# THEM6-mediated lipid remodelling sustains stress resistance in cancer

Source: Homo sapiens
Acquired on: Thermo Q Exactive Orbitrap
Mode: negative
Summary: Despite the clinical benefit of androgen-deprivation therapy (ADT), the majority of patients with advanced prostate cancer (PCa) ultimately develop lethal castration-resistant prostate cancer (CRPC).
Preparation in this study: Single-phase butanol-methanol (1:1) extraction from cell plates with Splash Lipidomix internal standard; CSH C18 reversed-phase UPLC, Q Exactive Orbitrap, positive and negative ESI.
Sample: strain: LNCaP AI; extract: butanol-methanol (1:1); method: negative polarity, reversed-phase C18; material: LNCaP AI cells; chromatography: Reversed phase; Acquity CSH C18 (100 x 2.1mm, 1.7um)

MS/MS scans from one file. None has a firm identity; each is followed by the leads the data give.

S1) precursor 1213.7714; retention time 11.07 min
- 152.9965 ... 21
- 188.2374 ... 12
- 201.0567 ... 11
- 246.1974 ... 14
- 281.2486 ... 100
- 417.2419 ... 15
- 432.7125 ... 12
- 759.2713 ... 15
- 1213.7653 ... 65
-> Ion C65H115O16P2-, likely [M-H]- of C65H116O16P2; structure open. Confidence 0.72.
Fragment ions: 152.9965 C3H6O5P-; 201.0567 C12H9O3-; 281.2486 C18H33O2-; 1213.7653 precursor
Ranked candidates for C65H116O16P2 [M-H]-: CCC=CCC=CCC=CCC=CCC=CCCCC(=O)OCC(O)COP(=O)(O)OCC(O)COP(=O)(O)OCC(COC(=O)CCCCCCCC=CCCCCCCCC)OC(=O)CCCCCCCCCCCCCCCCC (11%); CCC=CCC=CCC=CCC=CCCCCCCCCC(=O)OCC(O)COP(=O)(O)OCC(O)COP(=O)(O)OCC(COC(=O)CCCCCCCC=CCCCCCCCC)OC(=O)CCCCCCCC=CCCCCCC (4%); CCCC=CCC=CCCCCCCCC(=O)OC(COC(=O)CCCCCCCC=CCCCCCCCC)COP(=O)(O)OCC(O)COP(=O)(O)OCC(O)COC(=O)CCCCCCCCC=CCC=CCC=CCCCCC (3%); CCCCC=CCCCCCCCC(=O)OC(COC(=O)CCCCCCCC=CCCCCCCCC)COP(=O)(O)OCC(O)COP(=O)(O)OCC(O)COC(=O)CCCCCCCC=CCC=CCC=CCC=CCCCCC (3%); not listed (79%)

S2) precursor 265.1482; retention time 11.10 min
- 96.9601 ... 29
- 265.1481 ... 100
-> Best ion formula, uncertain: C12H25O4S-. Confidence 0.55.
Fragment ions: 96.9601 HO4S- (C12H24 lost); 265.1481 precursor
Ranked candidates for C12H26O4S [M-H]-: Dodecyl sulfate, CCCCCCCCCCCCOS(=O)(=O)O (27%); not listed (73%)

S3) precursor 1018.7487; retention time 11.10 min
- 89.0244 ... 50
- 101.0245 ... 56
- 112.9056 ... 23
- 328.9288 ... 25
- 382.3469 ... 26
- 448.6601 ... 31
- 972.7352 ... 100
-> Unassigned.

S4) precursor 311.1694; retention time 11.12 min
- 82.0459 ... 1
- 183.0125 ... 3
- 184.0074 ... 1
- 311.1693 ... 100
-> [M-H]- of C17H28O3S; probably C11-LAS, CCCCCCC(CCCC)c1ccc(S(=O)(=O)O)cc1 or a near isomer. Confidence 0.74.
Fragment ions: 183.0125 C8H7O3S- (C9H20 lost); 311.1693 precursor
Ranked candidates for C17H28O3S [M-H]-: C11-LAS, CCCCCCC(CCCC)c1ccc(S(=O)(=O)O)cc1 (35%); 4-undecan-3-ylbenzenesulfonic acid, CCCCCCCCC(CC)c1ccc(S(=O)(=O)O)cc1 (13%); 4-undecylbenzenesulfonic acid, CCCCCCCCCCCc1ccc(S(=O)(=O)O)cc1 (4%); not listed (48%)

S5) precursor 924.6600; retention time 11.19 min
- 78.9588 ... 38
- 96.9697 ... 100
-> Tentatively the lipid PI-Cer 42:0;O4 (C48H96NO13P, [M-H]-). Confidence 0.60.
Fragment ions: 78.9588 O3P-; 96.9697 H2O4P-

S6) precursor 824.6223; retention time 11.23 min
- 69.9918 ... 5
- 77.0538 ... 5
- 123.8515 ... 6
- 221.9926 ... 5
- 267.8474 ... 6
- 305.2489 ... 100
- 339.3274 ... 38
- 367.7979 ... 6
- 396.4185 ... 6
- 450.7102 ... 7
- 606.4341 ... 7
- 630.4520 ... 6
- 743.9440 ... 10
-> Likely the lipid PE 42:3 (C47H88NO8P, [M-H]-). Confidence 0.74.
Fragment ions: 305.2489 C20H33O2-; 339.3274 C22H43O2-; 630.4520 C34H65NO7P- (C13H22O lost)

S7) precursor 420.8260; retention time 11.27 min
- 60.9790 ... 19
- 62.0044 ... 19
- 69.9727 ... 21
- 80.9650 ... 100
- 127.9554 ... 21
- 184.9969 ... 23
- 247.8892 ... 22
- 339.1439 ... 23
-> Likely inorganic or metal-containing ion. Confidence 0.65.

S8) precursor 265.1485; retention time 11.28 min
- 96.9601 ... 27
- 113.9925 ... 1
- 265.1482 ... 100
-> Ion C12H25O4S-, likely [M-H]- of C12H26O4S; structure open. This scan alone may not settle the call. Confidence 0.89.
Fragment ions: 96.9601 HO4S- (C12H24 lost); 265.1482 precursor
Ranked candidates for C12H26O4S [M-H]-: Dodecyl sulfate, CCCCCCCCCCCCOS(=O)(=O)O (30%); dodecan-5-yl hydrogen sulfate, CCCCCCCC(CCCC)OS(=O)(=O)O (3%); dodecan-4-yl hydrogen sulfate, CCCCCCCCC(CCC)OS(=O)(=O)O (3%); not listed (64%)

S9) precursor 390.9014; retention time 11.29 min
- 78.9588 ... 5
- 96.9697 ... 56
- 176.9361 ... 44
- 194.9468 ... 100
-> Likely inorganic or metal-containing ion. Confidence 0.80.

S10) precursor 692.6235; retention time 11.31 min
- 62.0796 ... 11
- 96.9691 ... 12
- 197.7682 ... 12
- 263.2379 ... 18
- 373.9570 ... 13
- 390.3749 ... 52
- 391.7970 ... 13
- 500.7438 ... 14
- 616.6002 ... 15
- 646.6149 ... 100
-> Losses from the precursor: CH2O2 to 646.6149. Tentative formulas, best first: C43H82NO5- (score 0.75, explains 46%). If right, neutral C42H81NO3, [M+HCOO]-. If C43H82NO5-: fragment formulas: 646.6149 C42H80NO3-, 390.3749 C26H48NO-, 263.2379 C18H31O-.

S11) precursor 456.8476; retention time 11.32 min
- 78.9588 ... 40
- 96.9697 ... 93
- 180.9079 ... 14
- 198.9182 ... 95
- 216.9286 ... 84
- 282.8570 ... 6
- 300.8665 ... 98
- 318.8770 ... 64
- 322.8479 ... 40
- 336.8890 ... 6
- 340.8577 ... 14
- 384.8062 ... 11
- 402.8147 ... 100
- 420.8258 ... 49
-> Likely inorganic or metal-containing ion. Confidence 0.80.

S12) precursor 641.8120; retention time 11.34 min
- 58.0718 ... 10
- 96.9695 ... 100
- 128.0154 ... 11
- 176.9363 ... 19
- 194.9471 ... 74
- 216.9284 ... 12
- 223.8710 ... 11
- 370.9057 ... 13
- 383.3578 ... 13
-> Likely inorganic or metal-containing ion. Confidence 0.80.

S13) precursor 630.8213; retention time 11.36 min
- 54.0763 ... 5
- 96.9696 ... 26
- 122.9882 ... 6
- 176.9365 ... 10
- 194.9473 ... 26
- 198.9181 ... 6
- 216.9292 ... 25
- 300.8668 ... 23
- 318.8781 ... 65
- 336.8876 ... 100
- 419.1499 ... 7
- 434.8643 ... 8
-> Likely inorganic or metal-containing ion. Confidence 0.80.

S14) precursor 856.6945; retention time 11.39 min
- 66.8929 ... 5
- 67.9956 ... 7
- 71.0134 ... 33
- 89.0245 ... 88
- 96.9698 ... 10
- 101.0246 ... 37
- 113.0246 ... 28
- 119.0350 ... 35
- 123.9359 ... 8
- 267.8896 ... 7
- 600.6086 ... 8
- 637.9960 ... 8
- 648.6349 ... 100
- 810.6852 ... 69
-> Ion formula C49H94NO10-; adduct and structure open. Confidence 0.99.
Fragment ions: 71.0134 C3H3O2-; 89.0245 C3H5O3-; 101.0246 C4H5O3-; 113.0246 C5H5O3-; 119.0350 C4H7O4-; 600.6086 C41H78NO-; 810.6852 C48H92NO8- (CH2O2 lost)

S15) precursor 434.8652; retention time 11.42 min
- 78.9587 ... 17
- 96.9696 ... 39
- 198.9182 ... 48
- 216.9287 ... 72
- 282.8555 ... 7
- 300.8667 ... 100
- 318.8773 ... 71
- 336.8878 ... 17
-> Likely inorganic or metal-containing ion. Confidence 0.80.
